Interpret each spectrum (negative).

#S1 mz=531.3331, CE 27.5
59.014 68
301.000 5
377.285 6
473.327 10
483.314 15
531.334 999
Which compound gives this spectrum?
Ion C31H47O7-, likely [M-H]- of C31H48O7; structure open.
Peak assignments: m/z 59.014 C2H3O2-; m/z 377.285 C27H37O-; m/z 473.327 C29H45O5- loss of C2H2O2; m/z 531.334 precursor

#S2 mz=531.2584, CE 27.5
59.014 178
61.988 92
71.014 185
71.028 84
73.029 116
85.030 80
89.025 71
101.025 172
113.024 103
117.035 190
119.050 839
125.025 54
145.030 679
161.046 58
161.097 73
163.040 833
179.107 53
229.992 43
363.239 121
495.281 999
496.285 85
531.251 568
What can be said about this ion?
Losses from the precursor: HCl to 495.281. Small ions: 161.046 C6H9O5-, 125.025 C6H5O3-, 113.024 C5H5O3-, 101.025 C4H5O3-, 89.025 C3H5O3-, 85.030 C4H5O2-, 73.029 C3H5O2-, 71.014 C3H3O2-, 59.014 C2H3O2-.

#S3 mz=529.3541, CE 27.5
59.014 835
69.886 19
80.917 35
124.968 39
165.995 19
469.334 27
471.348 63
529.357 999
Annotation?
Ion C32H49O6-, likely [M-H]- of C32H50O6; structure open.
Peak assignments: m/z 59.014 C2H3O2-; m/z 471.348 C30H47O4- loss of C2H2O2; m/z 529.357 precursor

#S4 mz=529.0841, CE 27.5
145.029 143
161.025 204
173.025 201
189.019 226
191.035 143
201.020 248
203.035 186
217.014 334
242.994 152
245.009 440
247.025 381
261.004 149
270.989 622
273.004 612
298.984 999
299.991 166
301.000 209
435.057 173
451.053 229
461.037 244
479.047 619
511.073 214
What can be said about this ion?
Best ion formula, uncertain: C21H21O16-.
Peak assignments: m/z 145.029 C9H5O2-; m/z 161.025 C9H5O3-; m/z 191.035 C10H7O4-; m/z 203.035 C11H7O4-; m/z 247.025 C12H7O6-; m/z 435.057 C19H15O12- loss of C2H6O4; m/z 451.053 C19H15O13- loss of C2H6O3; m/z 461.037 C20H13O13- loss of CH8O3; m/z 479.047 C20H15O14- loss of CH6O2; m/z 511.073 C21H19O15- loss of H2O

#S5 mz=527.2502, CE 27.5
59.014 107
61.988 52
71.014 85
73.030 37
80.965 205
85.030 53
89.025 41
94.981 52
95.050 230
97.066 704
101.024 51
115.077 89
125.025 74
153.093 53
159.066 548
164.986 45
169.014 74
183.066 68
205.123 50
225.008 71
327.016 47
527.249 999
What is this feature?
Best ion formula, uncertain: C26H39O11-.
Peak assignments: m/z 59.014 C2H3O2-; m/z 71.014 C3H3O2-; m/z 73.030 C3H5O2-; m/z 85.030 C4H5O2-; m/z 89.025 C3H5O3-; m/z 95.050 C6H7O-; m/z 97.066 C6H9O-; m/z 101.024 C4H5O3-; m/z 115.077 C6H11O2-; m/z 125.025 C6H5O3-; m/z 153.093 C9H13O2-; m/z 159.066 C7H11O4-; m/z 169.014 C7H5O5-; m/z 183.066 C9H11O4-; m/z 205.123 C13H17O2-; m/z 527.249 precursor

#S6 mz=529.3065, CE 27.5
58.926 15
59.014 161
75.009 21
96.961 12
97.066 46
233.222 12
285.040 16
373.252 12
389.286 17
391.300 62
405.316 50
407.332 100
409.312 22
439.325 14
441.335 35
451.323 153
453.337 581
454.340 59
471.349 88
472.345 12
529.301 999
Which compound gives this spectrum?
Small ions: 97.066 C6H9O-, 59.014 C2H3O2-.

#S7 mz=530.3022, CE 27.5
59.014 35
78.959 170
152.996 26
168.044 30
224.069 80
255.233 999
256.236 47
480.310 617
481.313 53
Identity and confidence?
Probably LPC 16:0, C24H50NO7P, as [M+Cl]-.
Peak assignments: m/z 255.233 C16H31O2-

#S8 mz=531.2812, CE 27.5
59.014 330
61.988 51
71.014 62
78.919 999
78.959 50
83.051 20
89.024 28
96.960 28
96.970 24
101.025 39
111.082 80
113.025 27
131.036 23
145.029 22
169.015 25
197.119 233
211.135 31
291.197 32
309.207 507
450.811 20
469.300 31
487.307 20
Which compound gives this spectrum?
Ion formula C26H43O11-; adduct and structure open.
Peak assignments: m/z 59.014 C2H3O2-; m/z 71.014 C3H3O2-; m/z 111.082 C7H11O-; m/z 197.119 C11H17O3-; m/z 309.207 C18H29O4-

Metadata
Source given for the study: Punica granatum
Instrument: Q Exactive
Title: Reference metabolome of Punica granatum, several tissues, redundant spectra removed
